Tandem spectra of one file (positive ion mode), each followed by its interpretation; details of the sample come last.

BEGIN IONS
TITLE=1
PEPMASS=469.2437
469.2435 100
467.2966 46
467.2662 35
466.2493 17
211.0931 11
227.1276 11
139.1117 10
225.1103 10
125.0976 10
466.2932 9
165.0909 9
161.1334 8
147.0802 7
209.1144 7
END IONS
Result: Ion formula C22H38NaO9+; adduct and structure open. This scan alone may not settle the call. RT 5.7 min.
Peak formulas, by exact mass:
- m/z 125.0976 C8H13O+
- m/z 139.1117 C9H15O+
- m/z 147.0802 C10H11O+
- m/z 161.1334 C12H17+
- m/z 165.0909 C10H13O2+
- m/z 209.1144 C10H18NaO3+
- m/z 211.0931 C9H16NaO4+
- m/z 469.2435 precursor

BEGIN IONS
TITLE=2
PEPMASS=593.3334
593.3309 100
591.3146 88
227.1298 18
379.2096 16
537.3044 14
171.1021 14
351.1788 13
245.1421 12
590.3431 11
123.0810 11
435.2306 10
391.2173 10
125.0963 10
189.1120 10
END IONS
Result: Tentative composition C33H45N4O6+. This scan alone may not settle the call. RT 5.8 min.
Chance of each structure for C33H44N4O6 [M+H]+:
- 0.39 Urobilinogen, CCC1=C(C)C(Cc2[nH]c(Cc3[nH]c(CC4NC(=O)C(C)=C4CC)c(C)c3CCC(=O)O)c(CCC(=O)O)c2C)NC1=O
- 0.04 CCC1=C(C)C(Cc2[nH]c(Cc3[nH]c(CC4NC(=O)C(CC)=C4C)c(C)c3CCC(=O)O)c(CCC(=O)O)c2C)NC1=O
- 0.57 other
Peak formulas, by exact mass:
- m/z 123.0810 C8H11O+
- m/z 125.0963 C8H13O+
- m/z 171.1021 C9H15O3+
- m/z 245.1421 C13H17N4O+
- m/z 391.2173 C23H27N4O2+
- m/z 537.3044 C30H41N4O5+ loss of C3H4O
- m/z 593.3309 precursor

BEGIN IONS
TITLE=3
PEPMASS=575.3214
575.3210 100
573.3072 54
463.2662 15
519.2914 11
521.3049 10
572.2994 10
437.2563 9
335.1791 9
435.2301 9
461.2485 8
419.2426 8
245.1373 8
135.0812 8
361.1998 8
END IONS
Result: Tentative composition C30H48NaO9+. This scan alone may not settle the call. RT 5.8 min.
Peak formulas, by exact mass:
- m/z 135.0812 C9H11O+
- m/z 521.3049 C27H46NaO8+ loss of C3H2O
- m/z 575.3210 precursor

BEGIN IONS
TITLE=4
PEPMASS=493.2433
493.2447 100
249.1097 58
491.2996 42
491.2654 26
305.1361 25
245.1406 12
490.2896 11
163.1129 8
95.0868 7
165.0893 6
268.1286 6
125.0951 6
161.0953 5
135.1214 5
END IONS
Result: Likely formula C24H38O9 ([M+Na]+, ion C24H38NaO9+). This scan alone may not settle the call. RT 5.8 min.
Peak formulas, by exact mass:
- m/z 95.0868 C7H11+
- m/z 163.1129 C11H15O+
- m/z 245.1406 C12H21O5+
- m/z 493.2447 precursor

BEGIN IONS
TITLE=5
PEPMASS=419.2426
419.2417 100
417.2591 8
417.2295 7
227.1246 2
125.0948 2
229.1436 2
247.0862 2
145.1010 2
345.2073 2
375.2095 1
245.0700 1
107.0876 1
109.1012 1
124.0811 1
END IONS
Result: Tentative composition C24H35O6+. This scan alone may not settle the call. RT 5.8 min.

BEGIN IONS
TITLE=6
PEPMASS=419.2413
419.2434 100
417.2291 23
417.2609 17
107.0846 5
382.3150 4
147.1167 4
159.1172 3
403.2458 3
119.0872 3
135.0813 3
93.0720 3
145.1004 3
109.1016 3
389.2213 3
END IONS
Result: Tentative composition C24H35O6+. This scan alone may not settle the call. RT 5.9 min.

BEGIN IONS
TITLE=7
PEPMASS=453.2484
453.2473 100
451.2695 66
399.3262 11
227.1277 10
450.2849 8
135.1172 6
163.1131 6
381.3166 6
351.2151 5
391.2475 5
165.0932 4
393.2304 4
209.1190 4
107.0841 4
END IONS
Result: Tentative composition C24H37O8+. Another ion of the same compound would help confirm this. RT 5.9 min.

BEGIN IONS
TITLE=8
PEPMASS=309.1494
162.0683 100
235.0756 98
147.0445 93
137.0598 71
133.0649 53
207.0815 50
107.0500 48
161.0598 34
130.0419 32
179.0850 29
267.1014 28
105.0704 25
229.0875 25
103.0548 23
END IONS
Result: Tentative composition C20H21O3+. RT 5.9 min.
Peak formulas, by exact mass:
- m/z 103.0548 C8H7+
- m/z 105.0704 C8H9+
- m/z 107.0500 C7H7O+
- m/z 133.0649 C9H9O+
- m/z 137.0598 C8H9O2+
- m/z 147.0445 C9H7O2+
- m/z 161.0598 C10H9O2+
- m/z 179.0850 C14H11+
- m/z 207.0815 C15H11O+
- m/z 229.0875 C14H13O3+ loss of C6H8
- m/z 235.0756 C16H11O2+ loss of C4H10O
- m/z 267.1014 C17H15O3+ loss of C3H6

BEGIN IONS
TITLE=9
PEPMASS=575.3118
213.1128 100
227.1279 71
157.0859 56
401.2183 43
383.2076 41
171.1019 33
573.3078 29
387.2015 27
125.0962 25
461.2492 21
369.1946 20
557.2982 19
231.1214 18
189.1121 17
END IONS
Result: Tentative composition C28H47O12+. RT 6.0 min.
Peak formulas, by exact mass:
- m/z 125.0962 C8H13O+
- m/z 157.0859 C8H13O3+
- m/z 171.1019 C9H15O3+
- m/z 189.1121 C9H17O4+
- m/z 213.1128 C11H17O4+
- m/z 227.1279 C12H19O4+
- m/z 231.1214 C11H19O5+
- m/z 369.1946 C19H29O7+
- m/z 383.2076 C20H31O7+
- m/z 387.2015 C19H31O8+
- m/z 401.2183 C20H33O8+
- m/z 461.2492 C26H37O7+
- m/z 557.2982 C28H45O11+ loss of H2O

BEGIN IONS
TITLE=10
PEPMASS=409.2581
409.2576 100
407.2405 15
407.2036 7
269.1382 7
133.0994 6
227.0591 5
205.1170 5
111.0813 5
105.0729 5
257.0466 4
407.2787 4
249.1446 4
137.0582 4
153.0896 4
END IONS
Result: Tentative composition C21H38NaO6+. This scan alone may not settle the call. RT 6.1 min.

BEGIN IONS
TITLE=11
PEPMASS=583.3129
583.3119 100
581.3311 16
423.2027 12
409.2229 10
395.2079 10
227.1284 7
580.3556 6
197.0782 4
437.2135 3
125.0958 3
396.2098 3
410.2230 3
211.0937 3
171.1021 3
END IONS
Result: Likely formula C28H48O11 ([M+Na]+, ion C28H48NaO11+). This scan alone may not settle the call. RT 6.1 min.
Peak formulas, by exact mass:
- m/z 125.0958 C8H13O+
- m/z 171.1021 C9H15O3+
- m/z 197.0782 C8H14NaO4+
- m/z 211.0937 C9H16NaO4+
- m/z 227.1284 C12H19O4+
- m/z 423.2027 C20H32NaO8+
- m/z 437.2135 C21H34NaO8+
- m/z 583.3119 precursor

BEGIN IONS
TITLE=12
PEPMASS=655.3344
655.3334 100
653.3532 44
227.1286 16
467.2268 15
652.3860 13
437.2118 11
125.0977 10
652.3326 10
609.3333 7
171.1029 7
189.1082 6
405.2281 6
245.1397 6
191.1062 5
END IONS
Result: Tentative composition C31H52NaO13+. Another ion of the same compound would help confirm this. RT 6.2 min.
Peak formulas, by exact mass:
- m/z 125.0977 C8H13O+
- m/z 171.1029 C9H15O3+
- m/z 227.1286 C12H19O4+
- m/z 245.1397 C12H21O5+
- m/z 437.2118 C21H34NaO8+
- m/z 655.3334 precursor

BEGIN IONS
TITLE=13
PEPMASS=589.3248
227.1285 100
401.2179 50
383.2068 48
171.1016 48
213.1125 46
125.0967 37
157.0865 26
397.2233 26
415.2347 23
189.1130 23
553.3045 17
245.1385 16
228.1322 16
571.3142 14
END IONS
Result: Tentative composition C29H49O12+. RT 6.2 min.
Peak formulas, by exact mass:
- m/z 125.0967 C8H13O+
- m/z 157.0865 C8H13O3+
- m/z 171.1016 C9H15O3+
- m/z 189.1130 C9H17O4+
- m/z 213.1125 C11H17O4+
- m/z 227.1285 C12H19O4+
- m/z 245.1385 C12H21O5+
- m/z 383.2068 C20H31O7+
- m/z 397.2233 C21H33O7+
- m/z 401.2179 C20H33O8+
- m/z 415.2347 C21H35O8+
- m/z 553.3045 C29H45O10+ loss of 2 H2O
- m/z 571.3142 C29H47O11+ loss of H2O

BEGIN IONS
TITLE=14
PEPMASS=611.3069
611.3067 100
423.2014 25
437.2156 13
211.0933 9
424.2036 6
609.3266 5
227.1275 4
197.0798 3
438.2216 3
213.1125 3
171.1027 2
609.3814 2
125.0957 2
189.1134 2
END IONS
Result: Tentative composition C29H48NaO12+. RT 6.2 min.
Peak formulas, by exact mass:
- m/z 125.0957 C8H13O+
- m/z 171.1027 C9H15O3+
- m/z 189.1134 C9H17O4+
- m/z 211.0933 C9H16NaO4+
- m/z 213.1125 C11H17O4+
- m/z 611.3067 precursor

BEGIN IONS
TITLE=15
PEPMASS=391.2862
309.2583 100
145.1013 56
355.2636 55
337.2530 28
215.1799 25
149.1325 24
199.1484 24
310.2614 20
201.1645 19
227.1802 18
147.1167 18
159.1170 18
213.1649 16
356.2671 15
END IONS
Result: Tentatively 12-Ketolithocholic acid, CC(CCC(=O)O)C1CCC2C3CCC4CC(O)CCC4(C)C3CC(=O)C12C (C24H38O4, [M+H]+). Class: Steroids and steroid derivatives. RT 6.2 min.
Chance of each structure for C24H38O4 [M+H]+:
- 0.56 12-Ketolithocholic acid, CC(CCC(=O)O)C1CCC2C3CCC4CC(O)CCC4(C)C3CC(=O)C12C
- 0.05 CC(CC(O)C(=O)O)C1CCC2C3CCC4CCCCC4(C)C3CC(=O)C12C
- 0.04 7beta-Hydroxy-12-oxo-5beta-cholan-24-oic Acid, CC(CCC(=O)O)C1CCC2C3C(O)CC4CCCCC4(C)C3CC(=O)C12C
- 0.35 other
Peak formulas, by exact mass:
- m/z 145.1013 C11H13+
- m/z 147.1167 C11H15+
- m/z 149.1325 C11H17+
- m/z 159.1170 C12H15+
- m/z 199.1484 C15H19+
- m/z 201.1645 C15H21+
- m/z 213.1649 C16H21+
- m/z 215.1799 C16H23+
- m/z 227.1802 C17H23+
- m/z 309.2583 C23H33+ loss of CH6O4
- m/z 337.2530 C24H33O+ loss of 3 H2O
- m/z 355.2636 C24H35O2+ loss of 2 H2O

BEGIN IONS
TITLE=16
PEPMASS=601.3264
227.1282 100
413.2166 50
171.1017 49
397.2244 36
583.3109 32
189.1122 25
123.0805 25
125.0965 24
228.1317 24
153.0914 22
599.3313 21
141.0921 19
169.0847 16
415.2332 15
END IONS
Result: Tentative composition C30H49O12+. RT 6.3 min.
Peak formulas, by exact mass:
- m/z 123.0805 C8H11O+
- m/z 125.0965 C8H13O+
- m/z 141.0921 C8H13O2+
- m/z 153.0914 C9H13O2+
- m/z 169.0847 C9H13O3+
- m/z 171.1017 C9H15O3+
- m/z 189.1122 C9H17O4+
- m/z 227.1282 C12H19O4+
- m/z 397.2244 C21H33O7+
- m/z 413.2166 C21H33O8+
- m/z 415.2332 C21H35O8+
- m/z 583.3109 C30H47O11+ loss of H2O

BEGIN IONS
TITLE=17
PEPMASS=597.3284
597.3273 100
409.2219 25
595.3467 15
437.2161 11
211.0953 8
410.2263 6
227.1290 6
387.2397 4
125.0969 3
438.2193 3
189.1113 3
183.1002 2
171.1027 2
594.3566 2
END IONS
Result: Tentative composition C29H50NaO11+. RT 6.3 min.
Peak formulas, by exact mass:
- m/z 125.0969 C8H13O+
- m/z 171.1027 C9H15O3+
- m/z 189.1113 C9H17O4+
- m/z 227.1290 C12H19O4+
- m/z 437.2161 C21H34NaO8+
- m/z 597.3273 precursor

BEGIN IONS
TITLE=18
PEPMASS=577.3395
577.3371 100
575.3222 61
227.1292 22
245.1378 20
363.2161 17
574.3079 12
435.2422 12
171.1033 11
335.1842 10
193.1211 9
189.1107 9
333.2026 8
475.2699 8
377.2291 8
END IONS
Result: Tentative composition C30H50NaO9+. Another ion of the same compound would help confirm this. RT 6.4 min.
Peak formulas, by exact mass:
- m/z 171.1033 C9H15O3+
- m/z 189.1107 C9H17O4+
- m/z 227.1292 C12H19O4+
- m/z 435.2422 C24H35O7+
- m/z 577.3371 precursor

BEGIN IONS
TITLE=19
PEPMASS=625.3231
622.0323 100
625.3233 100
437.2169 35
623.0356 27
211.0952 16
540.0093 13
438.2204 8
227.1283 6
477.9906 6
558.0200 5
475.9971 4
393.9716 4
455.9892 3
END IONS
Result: Tentative composition C30H50NaO12+. This scan alone may not settle the call. RT 6.4 min.

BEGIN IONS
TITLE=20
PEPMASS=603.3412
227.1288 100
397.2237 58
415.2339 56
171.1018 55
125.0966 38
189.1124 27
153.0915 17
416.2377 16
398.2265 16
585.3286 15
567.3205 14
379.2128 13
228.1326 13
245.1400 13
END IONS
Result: Tentative composition C30H51O12+. RT 6.4 min.
Peak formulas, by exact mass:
- m/z 125.0966 C8H13O+
- m/z 153.0915 C9H13O2+
- m/z 171.1018 C9H15O3+
- m/z 189.1124 C9H17O4+
- m/z 227.1288 C12H19O4+
- m/z 245.1400 C12H21O5+
- m/z 379.2128 C21H31O6+
- m/z 397.2237 C21H33O7+
- m/z 415.2339 C21H35O8+
- m/z 567.3205 C30H47O10+ loss of 2 H2O
- m/z 585.3286 C30H49O11+ loss of H2O

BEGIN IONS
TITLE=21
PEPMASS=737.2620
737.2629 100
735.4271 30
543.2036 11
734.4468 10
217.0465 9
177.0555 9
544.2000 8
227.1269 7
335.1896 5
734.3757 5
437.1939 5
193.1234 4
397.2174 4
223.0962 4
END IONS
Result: Likely formula C40H42O12 ([M+Na]+, ion C40H42NaO12+). This scan alone may not settle the call. RT 6.5 min.
Chance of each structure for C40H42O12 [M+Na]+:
- 0.31 COc1cc(C=CC(=O)OCC(Cc2ccc(O)c(OC)c2)C(COC(=O)C=Cc2ccc(O)c(OC)c2)Cc2ccc(O)c(OC)c2)ccc1O
- 0.11 COc1ccc(C=CC(=O)OCC(Cc2ccc(O)c(OC)c2)C(COC(=O)C=Cc2ccc(O)c(OC)c2)Cc2ccc(O)c(OC)c2)cc1O
- 0.58 other
Peak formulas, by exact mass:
- m/z 177.0555 C10H9O3+
- m/z 193.1234 C12H17O2+
- m/z 217.0465 C10H10NaO4+
- m/z 737.2629 precursor

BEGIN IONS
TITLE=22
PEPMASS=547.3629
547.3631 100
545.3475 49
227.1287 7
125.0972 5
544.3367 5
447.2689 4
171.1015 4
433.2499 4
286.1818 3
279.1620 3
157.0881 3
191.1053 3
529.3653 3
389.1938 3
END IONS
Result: Tentative composition C30H52NaO7+. This scan alone may not settle the call. RT 6.5 min.

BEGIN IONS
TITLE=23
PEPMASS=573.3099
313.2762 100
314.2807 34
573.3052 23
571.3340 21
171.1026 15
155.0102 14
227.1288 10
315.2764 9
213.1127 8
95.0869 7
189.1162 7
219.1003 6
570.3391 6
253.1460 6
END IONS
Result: Probably LPI 16:0, C25H49O12P, as [M+H]+. This scan alone may not settle the call. RT 6.9 min.
Peak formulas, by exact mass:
- m/z 95.0869 C7H11+
- m/z 155.0102 C3H8O5P+
- m/z 171.1026 C9H15O3+
- m/z 213.1127 C11H17O4+
- m/z 219.1003 C13H15O3+
- m/z 227.1288 C12H19O4+
- m/z 253.1460 C14H21O4+
- m/z 313.2762 C19H37O3+
- m/z 573.3052 precursor

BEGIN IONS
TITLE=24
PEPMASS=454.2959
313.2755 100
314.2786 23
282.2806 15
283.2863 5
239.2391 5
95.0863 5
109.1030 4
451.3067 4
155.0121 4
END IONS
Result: Probably LPE 16:0, C21H44NO7P, as [M+H]+. RT 7.0 min.
Peak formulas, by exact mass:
- m/z 95.0863 C7H11+
- m/z 109.1030 C8H13+
- m/z 239.2391 C16H31O+
- m/z 282.2806 C18H36NO+
- m/z 313.2755 C19H37O3+

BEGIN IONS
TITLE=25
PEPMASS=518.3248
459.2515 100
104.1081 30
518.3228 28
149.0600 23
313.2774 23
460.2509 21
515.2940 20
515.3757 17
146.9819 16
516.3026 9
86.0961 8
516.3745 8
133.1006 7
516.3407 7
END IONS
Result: A weak lead: LPC 16:0, C24H50NO7P, [M+Na]+. RT 7.1 min.
Peak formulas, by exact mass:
- m/z 86.0961 C5H12N+
- m/z 104.1081 C5H14NO+
- m/z 146.9819 C2H5NaO4P+
- m/z 149.0600 C9H9O2+
- m/z 459.2515 C21H41NaO7P+ loss of C3H9N
- m/z 518.3228 precursor

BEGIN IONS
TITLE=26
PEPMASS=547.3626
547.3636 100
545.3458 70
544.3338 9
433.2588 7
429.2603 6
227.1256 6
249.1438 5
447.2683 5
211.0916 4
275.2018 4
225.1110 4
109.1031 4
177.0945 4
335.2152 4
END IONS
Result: Tentative composition C30H52NaO7+. This scan alone may not settle the call. RT 7.1 min.

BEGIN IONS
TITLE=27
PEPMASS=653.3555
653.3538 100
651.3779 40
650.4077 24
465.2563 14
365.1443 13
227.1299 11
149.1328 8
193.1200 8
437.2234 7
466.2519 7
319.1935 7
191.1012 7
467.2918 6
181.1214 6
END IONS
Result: Tentative composition C32H54NaO12+. Another ion of the same compound would help confirm this. RT 7.3 min.

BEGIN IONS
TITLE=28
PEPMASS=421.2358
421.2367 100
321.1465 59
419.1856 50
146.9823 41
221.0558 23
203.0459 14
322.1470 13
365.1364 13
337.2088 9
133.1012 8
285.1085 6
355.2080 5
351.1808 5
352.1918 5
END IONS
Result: Tentatively Tri(butoxyethyl)phosphate, CCCCOCCOP(=O)(OCCOCCCC)OCCOCCCC or a related isomer (C18H39O7P, [M+Na]+). This scan alone may not settle the call. RT 7.4 min.
Chance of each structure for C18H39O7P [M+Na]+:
- 0.46 Tri(butoxyethyl)phosphate, CCCCOCCOP(=O)(OCCOCCCC)OCCOCCCC
- 0.54 other
Peak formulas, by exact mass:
- m/z 133.1012 C10H13+
- m/z 146.9823 C2H5NaO4P+
- m/z 285.1085 C10H22O7P+
- m/z 321.1465 C12H27NaO6P+
- m/z 421.2367 precursor

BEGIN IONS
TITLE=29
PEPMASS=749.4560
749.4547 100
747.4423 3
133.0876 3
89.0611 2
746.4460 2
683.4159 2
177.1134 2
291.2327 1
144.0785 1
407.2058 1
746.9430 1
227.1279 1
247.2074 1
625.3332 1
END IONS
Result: Tentative composition C41H65O12+. This scan alone may not settle the call. RT 7.5 min.
Peak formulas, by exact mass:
- m/z 227.1279 C12H19O4+
- m/z 247.2074 C17H27O+
- m/z 291.2327 C19H31O2+
- m/z 407.2058 C22H31O7+
- m/z 683.4159 C40H59O9+ loss of CH6O3
- m/z 749.4547 precursor

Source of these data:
Source: Homo sapiens
Mass spectrometer: maXis
Study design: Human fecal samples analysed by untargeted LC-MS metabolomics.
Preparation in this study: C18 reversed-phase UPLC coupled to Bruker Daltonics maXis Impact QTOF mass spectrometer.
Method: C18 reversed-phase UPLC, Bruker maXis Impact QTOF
Material: feces
Data set: ONR - Human- QTOF
